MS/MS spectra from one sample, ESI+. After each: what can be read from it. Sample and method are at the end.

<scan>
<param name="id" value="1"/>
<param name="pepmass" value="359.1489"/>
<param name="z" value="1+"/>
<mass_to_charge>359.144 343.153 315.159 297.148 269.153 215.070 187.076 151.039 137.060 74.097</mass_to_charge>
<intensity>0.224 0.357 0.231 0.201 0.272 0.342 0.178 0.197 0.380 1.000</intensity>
<label>"" "" "" "" "C18H21O2+ (C2H2O4 lost)" "C13H11O3+ (C7H12O3 lost)" "C12H11O2+ (C8H12O4 lost)" "C8H7O3+" "C8H9O2+" ""</label>
</scan>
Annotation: Tentative composition C20H23O6+. (p = 0.86). Retention 4.6 min.

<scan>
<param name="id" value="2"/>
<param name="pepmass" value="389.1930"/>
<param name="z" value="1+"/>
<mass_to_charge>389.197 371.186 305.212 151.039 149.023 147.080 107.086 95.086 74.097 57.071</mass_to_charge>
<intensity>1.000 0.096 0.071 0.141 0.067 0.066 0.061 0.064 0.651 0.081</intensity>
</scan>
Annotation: Fragments with one fitting formula: 107.086 C8H11+, 95.086 C7H11+, 74.097 C4H12N+. Retention 4.6 min.

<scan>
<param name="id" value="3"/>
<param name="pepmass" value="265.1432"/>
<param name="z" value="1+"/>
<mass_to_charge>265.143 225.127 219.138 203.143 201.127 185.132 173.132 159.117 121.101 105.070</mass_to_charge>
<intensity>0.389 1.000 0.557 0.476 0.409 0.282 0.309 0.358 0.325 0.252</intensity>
<label>"precursor" "" "C14H19O2+ (CH2O2 lost)" "C14H19O+ (CH2O3 lost)" "C14H17O+ (CH2O2 + H2O lost)" "C14H17+ (CH4O4 lost)" "C13H17+ (C2H4O4 lost)" "" "" "C8H9+ (C7H12O4 lost)"</label>
</scan>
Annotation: The ion is C15H21O4+. (p = 1.00). Retention 4.6 min.

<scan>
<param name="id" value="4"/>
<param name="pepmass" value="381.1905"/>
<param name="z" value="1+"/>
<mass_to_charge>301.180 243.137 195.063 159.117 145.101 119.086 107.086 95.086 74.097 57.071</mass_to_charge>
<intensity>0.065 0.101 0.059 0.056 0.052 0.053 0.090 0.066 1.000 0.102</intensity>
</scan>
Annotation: Likely formula C20H28O7 ([M+H]+, ion C20H29O7+). Much of the strong signal is not assigned to this ion. Retention 4.6 min.

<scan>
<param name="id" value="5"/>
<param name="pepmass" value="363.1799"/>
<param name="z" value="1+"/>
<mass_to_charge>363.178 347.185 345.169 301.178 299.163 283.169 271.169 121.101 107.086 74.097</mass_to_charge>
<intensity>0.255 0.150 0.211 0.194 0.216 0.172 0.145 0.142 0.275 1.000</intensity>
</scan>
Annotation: The ion is C20H27O6+. Retention 4.7 min.

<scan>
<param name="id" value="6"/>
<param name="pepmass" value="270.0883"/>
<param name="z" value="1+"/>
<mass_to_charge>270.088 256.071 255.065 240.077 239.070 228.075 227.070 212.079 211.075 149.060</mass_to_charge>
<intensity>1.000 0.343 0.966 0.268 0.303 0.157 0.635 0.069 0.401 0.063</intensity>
<label>"precursor" "" "C13H9N3O3+•" "C13H10N3O2+ (CH2O lost)" "C13H9N3O2+•" "" "" "" "" "C9H9O2+ (C5H3N3O lost)"</label>
</scan>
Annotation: Likely formula C14H11N3O3 ([M+H]+, ion C14H12N3O3+). (p = 0.71). Retention 4.6 min.

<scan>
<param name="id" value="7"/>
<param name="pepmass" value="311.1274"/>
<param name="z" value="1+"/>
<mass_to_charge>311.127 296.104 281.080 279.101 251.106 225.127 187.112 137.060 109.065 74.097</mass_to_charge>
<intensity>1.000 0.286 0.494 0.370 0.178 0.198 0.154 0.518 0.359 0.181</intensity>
<label>"precursor" "" "C17H13O4+ (C2H6 lost)" "C18H15O3+ (CH4O lost)" "C17H15O2+ (C2H4O2 lost)" "C16H17O+ (C3H2O3 lost)" "C13H15O+ (C6H4O3 lost)" "C8H9O2+ (C11H10O2 lost)" "C7H9O+" ""</label>
</scan>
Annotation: Likely formula C19H18O4 ([M+H]+, ion C19H19O4+). (p = 0.77). Retention 4.6 min.

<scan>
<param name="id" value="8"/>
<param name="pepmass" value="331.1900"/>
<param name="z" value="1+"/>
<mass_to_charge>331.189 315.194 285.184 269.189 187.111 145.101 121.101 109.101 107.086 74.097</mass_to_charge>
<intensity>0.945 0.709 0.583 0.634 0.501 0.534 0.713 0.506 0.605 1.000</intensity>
<label>"precursor" "" "" "" "C13H15O+ (C7H12O3 lost)" "" "" "C8H13+" "C8H11+" ""</label>
</scan>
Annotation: The ion is C20H27O4+. (p = 1.00). Retention 4.7 min.

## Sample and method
Source given for the study: environmental samples
Instrument: Q Exactive HF
Preparation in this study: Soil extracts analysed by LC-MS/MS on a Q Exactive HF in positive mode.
Sample: method: positive mode LC-MS/MS, Q Exactive HF; setting: forest; material: forest soil
Data set: Tuebingen Forest Soil Meta-Metabolome
